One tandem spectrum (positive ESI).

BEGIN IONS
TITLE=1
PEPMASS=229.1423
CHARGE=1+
81.0701 14 C6H9+ (C6H12O4 lost)
105.0336 48 C7H5O+ (C5H16O3 lost)
109.1015 9 C8H13+ (C4H8O4 lost)
117.0701 15 C9H9+ (C3H12O4 lost)
119.0854 15 C9H11+ (C3H10O4 lost)
123.0807 6 C8H11O+ (C4H10O3 lost)
123.1167 8 C9H15+ (C3H6O4 lost)
126.0916 14
133.1007 8 C10H13+ (C2H8O4 lost)
145.1001 5
147.1171 18 C11H15+ (CH6O4 lost)
149.0964 35 C10H13O+ (C2H8O3 lost)
151.0391 100
166.0011 5
175.1118 7 C12H15O+ (3 H2O lost)
185.1283 20
193.1230 7 C12H17O2+ (2 H2O lost)
229.1434 27 C12H21O4+ (precursor)
END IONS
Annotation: C12H21O4+; most likely C12H20O4 as [M+H]+. No structure assigned. A better scan would help confirm this. Estimated probability 0.85. Eluted at 3.5 min.

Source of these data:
Acquired on: Q Exactive
Study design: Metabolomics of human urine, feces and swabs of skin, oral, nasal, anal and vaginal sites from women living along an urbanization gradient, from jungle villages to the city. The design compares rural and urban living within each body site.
Method: C18 positive ESI, Q Exactive
Run type: blank
Project: Amerindians UrbanizationGradient
MassIVE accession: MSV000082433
